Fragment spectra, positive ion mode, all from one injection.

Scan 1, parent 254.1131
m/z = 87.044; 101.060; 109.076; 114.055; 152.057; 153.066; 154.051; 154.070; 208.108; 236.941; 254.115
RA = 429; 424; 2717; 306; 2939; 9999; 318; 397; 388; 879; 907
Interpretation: Likely formula C11H15N3O4 ([M+H]+, ion C11H16N3O4+). Estimated probability 0.77. Retention 0.4 min.
Annotated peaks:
m/z 87.044 C4H7O2+ loss of C7H9N3O2
m/z 101.060 C5H9O2+ loss of C6H7N3O2
m/z 109.076 C6H9N2+ loss of C5H7NO4
m/z 153.066 C7H9N2O2+ loss of C4H7NO2
m/z 254.115 precursor

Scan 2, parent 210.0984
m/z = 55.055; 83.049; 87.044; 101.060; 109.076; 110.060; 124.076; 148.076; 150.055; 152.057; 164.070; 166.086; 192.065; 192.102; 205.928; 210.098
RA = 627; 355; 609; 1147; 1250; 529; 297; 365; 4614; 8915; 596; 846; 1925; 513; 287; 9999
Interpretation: Ion formula probably C8H12N5O2+. Estimated probability 0.59. Retention 0.4 min.
Annotated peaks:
m/z 55.055 C4H7+ loss of C4H5N5O2
m/z 87.044 C4H7O2+ loss of C4H5N5
m/z 101.060 C5H9O2+ loss of C3H3N5
m/z 109.076 C6H9N2+ loss of C2H3N3O2
m/z 110.060 C6H8NO+ loss of C2H4N4O
m/z 152.057 C5H6N5O+ loss of C3H6O
m/z 210.098 precursor

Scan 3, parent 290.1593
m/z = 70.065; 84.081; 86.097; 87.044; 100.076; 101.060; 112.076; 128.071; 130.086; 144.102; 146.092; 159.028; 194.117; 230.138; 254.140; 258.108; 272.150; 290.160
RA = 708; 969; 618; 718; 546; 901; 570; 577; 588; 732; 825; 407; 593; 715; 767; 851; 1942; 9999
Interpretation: Mass differences fit H2O to 272.150, C2H4O2 to 230.138, C6H10O4 to 144.102. Candidate ion formulas, none certain: C13H24NO6+, score 0.90. Top candidate: [M+H]+ of C13H23NO6. Under C13H24NO6+: fragments: 272.150 C13H22NO5+, 254.140 C13H20NO4+, 230.138 C11H20NO4+, 194.117 C11H16NO2+, 159.028 C6H7O5+, 144.102 C7H14NO2+, 130.086 C6H12NO2+, 128.071 C6H10NO2+, 112.076 C6H10NO+, 101.060 C5H9O2+, 100.076 C5H10NO+, 87.044 C4H7O2+, 86.097 C5H12N+, 84.081 C5H10N+, 70.065 C4H8N+. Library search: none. Retention 0.4 min.

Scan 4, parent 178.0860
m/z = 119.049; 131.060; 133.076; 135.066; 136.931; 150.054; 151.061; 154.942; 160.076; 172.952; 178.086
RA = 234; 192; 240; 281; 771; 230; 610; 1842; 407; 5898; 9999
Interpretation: Composition C10H12NO2+; not identified further. Another ion of the same compound would help confirm this. Retention 0.4 min.

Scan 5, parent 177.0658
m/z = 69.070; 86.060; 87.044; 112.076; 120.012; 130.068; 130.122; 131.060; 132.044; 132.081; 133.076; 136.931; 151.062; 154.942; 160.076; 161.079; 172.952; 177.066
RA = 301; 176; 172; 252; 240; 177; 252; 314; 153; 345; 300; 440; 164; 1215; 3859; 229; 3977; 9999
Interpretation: Ion formula probably C9H9N2O2+. The call may need more than this one scan. Retention 0.5 min.

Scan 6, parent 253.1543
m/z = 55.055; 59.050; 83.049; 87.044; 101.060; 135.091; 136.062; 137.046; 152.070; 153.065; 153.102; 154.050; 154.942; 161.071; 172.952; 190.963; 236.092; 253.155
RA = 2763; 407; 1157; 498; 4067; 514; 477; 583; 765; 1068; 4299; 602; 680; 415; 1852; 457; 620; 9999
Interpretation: Ion formula probably C13H21N2O3+. Estimated probability 0.76. Retention 0.5 min.
Annotated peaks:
m/z 55.055 C4H7+ loss of C9H14N2O3
m/z 59.050 C3H7O+ loss of C10H14N2O2
m/z 83.049 C5H7O+ loss of C8H14N2O2
m/z 87.044 C4H7O2+ loss of C9H14N2O
m/z 101.060 C5H9O2+ loss of C8H12N2O
m/z 135.091 C8H11N2+ loss of C5H10O3
m/z 152.070 C8H10NO2+ loss of C5H11NO
m/z 153.065 C7H9N2O2+ loss of C6H12O
m/z 153.102 C8H13N2O+ loss of C5H8O2
m/z 154.050 C7H8NO3+ loss of C6H13N
m/z 253.155 precursor

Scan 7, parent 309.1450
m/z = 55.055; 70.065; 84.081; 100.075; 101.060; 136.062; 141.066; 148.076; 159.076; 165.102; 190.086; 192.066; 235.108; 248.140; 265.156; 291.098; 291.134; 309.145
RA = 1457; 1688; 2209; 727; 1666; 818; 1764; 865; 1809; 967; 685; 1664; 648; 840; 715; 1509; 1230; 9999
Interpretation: Ion formula probably C15H21N2O5+. A better scan would help confirm this. Estimated probability 0.83. Retention 0.5 min.
Annotated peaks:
m/z 55.055 C4H7+
m/z 70.065 C4H8N+
m/z 84.081 C5H10N+
m/z 100.075 C5H10NO+
m/z 101.060 C5H9O2+
m/z 141.066 C6H9N2O2+ loss of C9H12O3
m/z 148.076 C9H10NO+ loss of C6H11NO4
m/z 159.076 C6H11N2O3+ loss of C9H10O2
m/z 165.102 C9H13N2O+ loss of C6H8O4
m/z 190.086 C11H12NO2+ loss of C4H9NO3
m/z 192.066 C10H10NO3+ loss of C5H11NO2
m/z 235.108 C12H15N2O3+ loss of C3H6O2
m/z 265.156 C14H21N2O3+ loss of CO2
m/z 291.134 C15H19N2O4+ loss of H2O
m/z 309.145 precursor

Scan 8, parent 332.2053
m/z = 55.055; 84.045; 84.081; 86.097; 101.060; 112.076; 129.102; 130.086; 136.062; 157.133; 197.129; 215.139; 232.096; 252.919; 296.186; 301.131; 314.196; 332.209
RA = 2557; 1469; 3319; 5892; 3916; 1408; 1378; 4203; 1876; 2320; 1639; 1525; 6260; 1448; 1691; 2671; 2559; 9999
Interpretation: Mass differences fit H2O to 314.196. Low-mass fragments fit 157.133 C8H17N2O+, 136.062 C5H6N5+, 130.086 C6H12NO2+, 129.102 C6H13N2O+, 112.076 C6H10NO+, 101.060 C5H9O2+, 86.097 C5H12N+, 84.081 C5H10N+, 84.045 C4H6NO+, 55.055 C4H7+. No formula scored well. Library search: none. Retention 0.5 min.

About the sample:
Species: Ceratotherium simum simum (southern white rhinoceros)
Mass spectrometer: Q Exactive
Study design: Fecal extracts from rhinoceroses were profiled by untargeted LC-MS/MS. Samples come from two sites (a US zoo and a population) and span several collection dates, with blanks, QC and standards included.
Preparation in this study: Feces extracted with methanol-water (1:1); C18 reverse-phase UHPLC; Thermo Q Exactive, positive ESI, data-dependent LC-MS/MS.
Sample metadata: setting: zoo; sex: female; health: healthy; extract: methanol-water (1:1); latitude and longitude as deposited: 32.88 N, 117.23 W; material: feces; method: C18 reverse phase, positive ESI, Q Exactive
Dataset: SD Zoo - Rhino fecal samples 2019
Keywords: Rhino, fecal
Repository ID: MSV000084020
